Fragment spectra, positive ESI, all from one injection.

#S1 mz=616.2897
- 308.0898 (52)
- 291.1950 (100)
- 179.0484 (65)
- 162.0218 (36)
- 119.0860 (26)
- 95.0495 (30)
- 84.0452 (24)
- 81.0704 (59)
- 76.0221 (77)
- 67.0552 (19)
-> Small ions: 119.0860 C9H11+, 95.0495 C6H7O+, 81.0704 C6H9+. Energy setting: 27.5.

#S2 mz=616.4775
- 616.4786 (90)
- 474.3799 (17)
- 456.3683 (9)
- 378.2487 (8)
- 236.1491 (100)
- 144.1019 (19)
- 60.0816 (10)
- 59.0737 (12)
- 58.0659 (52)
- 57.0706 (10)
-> Small ions: 144.1019 C7H14NO2+. Energy setting: 27.5.

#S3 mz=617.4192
- 167.1067 (69) (C10H15O2+)
- 145.1012 (71) (C11H13+)
- 131.0855 (54) (C10H11+)
- 121.1012 (100) (C9H13+)
- 119.0857 (67) (C9H11+)
- 107.0860 (91) (C8H11+)
- 105.0704 (100) (C8H9+)
- 95.0860 (55) (C7H11+)
- 93.0704 (96) (C7H9+)
- 91.0547 (68) (C7H7+)
-> Tentative composition C40H57O5+. Energy setting: 27.5.

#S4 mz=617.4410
- 307.2261 (88)
- 107.0860 (57) (C8H11+)
- 95.0860 (59) (C7H11+)
- 95.0497 (88) (C6H7O+)
- 93.0704 (100) (C7H9+)
- 91.0547 (58) (C7H7+)
- 81.0705 (73) (C6H9+)
- 79.0548 (58) (C6H7+)
- 67.0550 (96) (C5H7+)
- 55.0551 (49) (C4H7+)
-> C37H61O7+; most likely C37H60O7 as [M+H]+. No structure assigned. Energy setting: 27.5.

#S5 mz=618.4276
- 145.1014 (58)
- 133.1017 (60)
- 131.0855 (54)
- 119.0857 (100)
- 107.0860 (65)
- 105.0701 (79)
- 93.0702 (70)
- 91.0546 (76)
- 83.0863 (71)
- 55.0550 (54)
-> Small ions: 145.1014 C11H13+, 133.1017 C10H13+, 131.0855 C10H11+, 119.0857 C9H11+, 107.0860 C8H11+, 105.0701 C8H9+, 93.0702 C7H9+, 91.0546 C7H7+, 83.0863 C6H11+. Energy setting: 27.5.

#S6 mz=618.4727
- 121.1013 (37) (C9H13+)
- 119.0853 (61) (C9H11+)
- 105.0701 (63) (C8H9+)
- 95.0861 (52) (C7H11+)
- 93.0704 (100) (C7H9+)
- 91.0546 (64) (C7H7+)
- 87.0445 (50) (C4H7O2+)
- 81.0704 (75) (C6H9+)
- 79.0548 (53) (C6H7+)
- 67.0549 (69) (C5H7+)
-> Tentative composition C37H64NO6+. Energy setting: 27.5.

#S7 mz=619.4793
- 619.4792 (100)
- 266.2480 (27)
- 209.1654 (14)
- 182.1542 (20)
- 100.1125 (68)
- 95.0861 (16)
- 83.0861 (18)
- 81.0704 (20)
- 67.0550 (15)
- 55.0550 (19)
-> Tentative formulas, best first: C35H63N4O5+ 0.56. If right, neutral C35H62N4O5, [M+H]+. Under C35H63N4O5+: fragments: 266.2480 C17H32NO+, 209.1654 C12H21N2O+, 182.1542 C11H20NO+, 100.1125 C6H14N+, 95.0861 C7H11+, 83.0861 C6H11+, 81.0704 C6H9+, 67.0550 C5H7+, 55.0550 C4H7+. Energy setting: 27.5.

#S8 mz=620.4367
- 435.3357 (17)
- 398.0858 (18)
- 395.7991 (18)
- 277.2163 (22) (C18H29O2+)
- 133.0863 (65) (C6H13O3+)
- 130.0867 (20)
- 121.0654 (26) (C8H9O+)
- 104.1077 (21)
- 89.0602 (85) (C4H9O2+)
- 57.0707 (100) (C4H9+)
-> Tentative composition C32H62NO10+. Class: Phenol ethers. Energy setting: 27.5.

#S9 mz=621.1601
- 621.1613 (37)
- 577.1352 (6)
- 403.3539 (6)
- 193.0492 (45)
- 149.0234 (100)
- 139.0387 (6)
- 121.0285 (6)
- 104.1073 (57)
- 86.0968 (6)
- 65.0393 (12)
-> Small ions: 104.1073 C5H14NO+, 86.0968 C5H12N+. Energy setting: 27.5.

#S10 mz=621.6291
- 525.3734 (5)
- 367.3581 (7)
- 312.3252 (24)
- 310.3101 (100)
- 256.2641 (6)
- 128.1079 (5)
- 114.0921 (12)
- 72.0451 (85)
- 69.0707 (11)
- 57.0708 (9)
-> Small ions: 114.0921 C6H12NO+, 72.0451 C3H6NO+. Energy setting: 27.5.

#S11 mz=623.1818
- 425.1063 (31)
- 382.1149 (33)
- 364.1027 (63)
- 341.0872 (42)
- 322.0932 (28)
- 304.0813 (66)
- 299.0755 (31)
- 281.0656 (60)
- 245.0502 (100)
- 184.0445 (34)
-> Unknown. Energy setting: 27.5.

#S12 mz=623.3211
- 623.3207 (86) (precursor)
- 249.0537 (68)
- 135.1165 (56) (C10H15+)
- 109.1015 (80) (C8H13+)
- 107.0858 (86) (C8H11+)
- 95.0861 (100) (C7H11+)
- 84.0450 (71)
- 83.0610 (62)
- 81.0706 (97) (C6H9+)
- 67.0547 (51) (C5H7+)
-> Tentative composition C36H47O9+. Energy setting: 27.5.

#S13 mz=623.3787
- 119.0859 (24) (C9H11+)
- 109.1014 (56) (C8H13+)
- 107.0857 (26) (C8H11+)
- 93.0700 (34) (C7H9+)
- 81.0707 (51) (C6H9+)
- 81.0340 (28) (C5H5O+)
- 79.0548 (21) (C6H7+)
- 69.0341 (26) (C4H5O+)
- 67.0550 (100) (C5H7+)
- 55.0549 (27) (C4H7+)
-> Tentative composition C34H55O10+. Energy setting: 27.5.

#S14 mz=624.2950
- 308.0906 (29) (C15H16O7+•)
- 299.2002 (14) (C18H25N3O+•)
- 179.0484 (78) (C5H11N2O3S+)
- 162.0218 (36) (C5H8NO3S+)
- 116.0166 (21) (C4H6NOS+)
- 105.0700 (13) (C8H9+)
- 93.0704 (14) (C7H9+)
- 91.0546 (13) (C7H7+)
- 84.0450 (14) (C4H6NO+)
- 76.0222 (100) (C2H6NS+)
-> C30H46N3O9S+; most likely C30H45N3O9S as [M+H]+. No structure assigned. Class: Carboxylic acids and derivatives. Energy setting: 27.5.

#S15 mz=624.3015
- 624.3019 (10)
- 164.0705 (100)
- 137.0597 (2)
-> Tentative formulas, best first: C31H46NO12+ 0.83. If right, neutral C31H42O12, [M+NH4]+. Energy setting: 27.5.

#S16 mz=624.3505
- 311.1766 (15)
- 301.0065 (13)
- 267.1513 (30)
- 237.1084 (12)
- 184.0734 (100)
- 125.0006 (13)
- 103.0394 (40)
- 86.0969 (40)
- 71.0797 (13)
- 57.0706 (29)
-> Small ions: 103.0394 C4H7O3+, 86.0969 C5H12N+. Energy setting: 27.5.

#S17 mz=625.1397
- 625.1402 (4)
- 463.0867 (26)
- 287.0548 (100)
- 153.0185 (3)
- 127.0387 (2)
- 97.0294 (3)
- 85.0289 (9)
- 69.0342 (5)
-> Ion formula C27H29O17+; adduct and structure open. Energy setting: 27.5.

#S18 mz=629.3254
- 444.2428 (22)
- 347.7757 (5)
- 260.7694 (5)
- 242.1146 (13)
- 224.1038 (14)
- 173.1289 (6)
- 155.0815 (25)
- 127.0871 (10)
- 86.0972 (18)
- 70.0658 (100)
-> Small ions: 173.1289 C8H17N2O2+, 155.0815 C7H11N2O2+, 127.0871 C6H11N2O+, 70.0658 C4H8N+. Energy setting: 27.5.

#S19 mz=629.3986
- 629.3917 (31)
- 540.3528 (23) (C25H46N7O6+)
- 243.1453 (35) (C10H19N4O3+)
- 226.1193 (28) (C10H16N3O3+)
- 209.0922 (28) (C10H13N2O3+)
- 157.1335 (24) (C8H17N2O+)
- 129.1025 (70) (C6H13N2O+)
- 87.0557 (15) (C3H7N2O+)
- 86.0970 (100) (C5H12N+)
- 84.0814 (87) (C5H10N+)
-> Tentative composition C28H53N8O8+. Energy setting: 27.5.
Structure candidates for C28H52N8O8 [M+H]+, most likely first: CCC(C)C(NC(=O)C(N)CC(C)C)C(=O)NC(C)C(=O)NC(CC(N)=O)C(=O)NC(C)C(=O)NC(CCCCN)C(=O)O: 24% | none of these: 76%

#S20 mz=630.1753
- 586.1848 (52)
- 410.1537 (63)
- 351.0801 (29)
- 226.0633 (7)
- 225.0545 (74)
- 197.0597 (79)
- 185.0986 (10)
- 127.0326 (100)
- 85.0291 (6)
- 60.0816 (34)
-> Tentative formulas, best first: C29H32N3O11S+ 0.10. Small ions: 85.0291 C4H5O2+. Energy setting: 27.5.

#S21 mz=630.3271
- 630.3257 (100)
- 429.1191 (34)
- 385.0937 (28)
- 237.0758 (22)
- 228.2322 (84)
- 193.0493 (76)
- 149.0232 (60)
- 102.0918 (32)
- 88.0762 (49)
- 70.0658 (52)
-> Small ions: 149.0232 C8H5O3+, 102.0918 C5H12NO+, 88.0762 C4H10NO+, 70.0658 C4H8N+. Energy setting: 27.5.

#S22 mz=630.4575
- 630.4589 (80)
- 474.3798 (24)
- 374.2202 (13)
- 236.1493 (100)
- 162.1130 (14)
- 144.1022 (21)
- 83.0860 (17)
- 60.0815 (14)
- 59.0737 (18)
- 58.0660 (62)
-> Small ions: 162.1130 C7H16NO3+, 144.1022 C7H14NO2+, 83.0860 C6H11+. Energy setting: 27.5.

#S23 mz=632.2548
- 450.7080 (17)
- 163.0602 (61) (C6H11O5+)
- 145.0496 (64) (C6H9O4+)
- 127.0391 (100) (C6H7O3+)
- 121.1018 (21) (C9H13+)
- 109.0285 (16) (C6H5O2+)
- 103.0394 (100) (C4H7O3+)
- 99.0445 (43) (C5H7O2+)
- 97.0291 (25) (C5H5O2+)
- 85.0290 (84) (C4H5O2+)
-> Tentative composition C28H42NO15+. Energy setting: 27.5.

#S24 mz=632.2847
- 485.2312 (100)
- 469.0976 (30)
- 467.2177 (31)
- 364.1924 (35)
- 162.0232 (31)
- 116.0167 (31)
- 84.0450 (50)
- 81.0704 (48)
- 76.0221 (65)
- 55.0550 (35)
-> Small ions: 84.0450 C4H6NO+, 81.0704 C6H9+. Energy setting: 27.5.

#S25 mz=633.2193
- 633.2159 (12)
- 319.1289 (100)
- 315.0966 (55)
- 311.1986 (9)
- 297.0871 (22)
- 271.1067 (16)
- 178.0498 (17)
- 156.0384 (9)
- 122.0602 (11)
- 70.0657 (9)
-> Tentative formulas, best first: C32H33N4O10+ 0.09. Small ions: 122.0602 C7H8NO+, 70.0657 C4H8N+. Energy setting: 27.5.

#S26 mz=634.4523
- 493.3851 (87)
- 163.1117 (57) (C11H15O+)
- 133.0859 (62) (C6H13O3+ from *CCOCCOCCO)
- 97.0651 (89) (C6H9O+)
- 95.0863 (62) (C7H11+)
- 89.0602 (100) (C4H9O2+ from *CCOCCO)
- 85.1017 (44) (C6H13+ from *CCCCCC)
- 71.0862 (81) (C5H11+ from *CCCCC)
- 67.0549 (40) (C5H7+)
- 57.0706 (54) (C4H9+ from *CCCC)
-> Likely Nonoxynol-9, CCCCCCCCCc1ccc(OCCOCCOCCOCCOCCOCCOCCOCCOCCO)cc1 (C33H60O10, [M+NH4]+). Energy setting: 27.5.
Structure candidates for C33H60O10 [M+NH4]+, most likely first: Nonoxynol-9, CCCCCCCCCc1ccc(OCCOCCOCCOCCOCCOCCOCCOCCOCCO)cc1: 78% | CCCCCCCCCc1ccccc1OCCOCCOCCOCCOCCOCCOCCOCCOCCO: 6% | CCC(C)CCC(CC)c1ccc(OCCOCCOCCOCCOCCOCCOCCOCCOCCO)cc1: 3% | none of these: 13%

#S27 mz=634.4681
- 501.3571 (38)
- 307.2279 (37) (C19H31O3+)
- 121.1014 (46) (C9H13+)
- 105.0702 (44) (C8H9+)
- 95.0858 (54) (C7H11+)
- 93.0704 (100) (C7H9+)
- 91.0548 (43) (C7H7+)
- 81.0705 (84) (C6H9+)
- 79.0549 (69) (C6H7+)
- 67.0549 (89) (C5H7+)
-> C37H64NO7+; most likely C37H60O7 as [M+NH4]+. No structure assigned. Energy setting: 27.5.

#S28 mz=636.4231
- 495.4038 (100)
- 208.1701 (9) (C13H22NO+)
- 95.0860 (67) (C7H11+)
- 85.1018 (9) (C6H13+)
- 83.0860 (15) (C6H11+)
- 81.0705 (58) (C6H9+)
- 71.0862 (23) (C5H11+)
- 69.0705 (16) (C5H9+)
- 67.0549 (40) (C5H7+)
- 57.0707 (31) (C4H9+)
-> Ion formula C32H63NO9P+; adduct and structure open. Class: Glycerophospholipids. Energy setting: 27.5.

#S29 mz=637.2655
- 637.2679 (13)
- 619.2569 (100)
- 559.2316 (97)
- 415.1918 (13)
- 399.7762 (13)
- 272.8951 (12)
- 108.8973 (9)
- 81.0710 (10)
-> Tentative formulas, best first: C33H43ClN2NaO7+ 0.57; C36H37N4O7+ 0.26. If right, neutral C33H43ClN2O7, [M+Na]+. Under C33H43ClN2NaO7+: fragment formulas: 619.2569 C33H41ClN2NaO6+, 81.0710 C6H9+. Precursor loses H2O to 619.2569. Energy setting: 27.5.

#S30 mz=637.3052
- 637.3067 (43) (precursor)
- 581.2429 (100) (C29H43O8P2+)
- 525.1805 (24) (C25H35O8P2+)
- 393.0864 (13) (C15H23O8P2+)
- 337.0231 (48)
- 147.1168 (50) (C11H15+)
- 141.0700 (13) (C11H9+)
- 91.0547 (18) (C7H7+)
- 83.0497 (81) (C5H7O+)
- 57.0707 (76) (C4H9+)
-> Tentative composition C33H51O8P2+. Energy setting: 27.5.
Structure candidates for C33H50O8P2 [M+H]+, most likely first: CC(C)(C)c1ccc(OP2(=O)OCC3(CO2)COP(=O)(Oc2ccc(C(C)(C)C)cc2C(C)(C)C)OC3)c(C(C)(C)C)c1: 49% | none of these: 51%

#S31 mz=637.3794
- 313.2734 (93)
- 127.0391 (33) (C6H7O3+)
- 97.0289 (85) (C5H5O2+)
- 91.0395 (45) (C3H7O3+)
- 85.0290 (100) (C4H5O2+)
- 71.0862 (25) (C5H11+)
- 69.0343 (34) (C4H5O+)
- 61.0292 (59) (C2H5O2+)
- 57.0707 (45) (C4H9+)
- 57.0344 (25) (C3H5O+)
-> Tentative composition C31H57O13+. Energy setting: 27.5.

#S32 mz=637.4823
- 637.4903 (34) (precursor)
- 285.2209 (36)
- 109.1018 (34) (C8H13+)
- 105.0703 (32) (C8H9+)
- 95.0859 (100) (C7H11+)
- 93.0703 (64) (C7H9+)
- 91.0548 (53) (C7H7+)
- 81.0704 (81) (C6H9+)
- 79.0547 (33) (C6H7+)
- 67.0548 (87) (C5H7+)
-> Tentative composition C41H65O5+. Energy setting: 27.5.

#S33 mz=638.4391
- 497.4196 (100)
- 241.1794 (20)
- 95.0860 (23) (C7H11+)
- 83.0861 (38) (C6H11+)
- 81.0705 (28) (C6H9+)
- 71.0862 (19) (C5H11+)
- 69.0706 (37) (C5H9+)
- 67.0549 (19) (C5H7+)
- 57.0706 (32) (C4H9+)
- 55.0550 (23) (C4H7+)
-> Ion formula C32H65NO9P+; adduct and structure open. Class: Glycerophospholipids. Energy setting: 27.5.

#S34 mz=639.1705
- 621.1596 (12)
- 577.1285 (7)
- 429.1184 (13) (C22H21O9+)
- 391.3116 (4)
- 385.0907 (8)
- 341.0647 (6)
- 237.0754 (54)
- 193.0496 (75) (C10H9O4+)
- 149.0233 (100) (C8H5O3+)
- 65.0392 (4) (C5H5+)
-> [M+H]+ of C32H30O14; a weak lead is O=C(OCCO)c1ccc(C(=O)OCCOC(=O)c2ccc(C(=O)OCCOC(=O)c3ccc(C(=O)OCCO)cc3)cc2)cc1 or something close to it. Class: Benzene and substituted derivatives. Energy setting: 27.5.
Structure candidates for C32H30O14 [M+H]+, most likely first: O=C(OCCO)c1ccc(C(=O)OCCOC(=O)c2ccc(C(=O)OCCOC(=O)c3ccc(C(=O)OCCO)cc3)cc2)cc1: 39% | O=C(OCCO)c1cccc(C(=O)OCCOC(=O)c2ccc(C(=O)OCCOC(=O)c3cccc(C(=O)OCCO)c3)cc2)c1: 4% | none of these: 57%

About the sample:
Organism listed for the study: Marchantia polymorpha
Mass spectrometer: Q Exactive
Dataset: Reference metabolome of Marchantia polymorpha, several tissues, redundant spectra removed
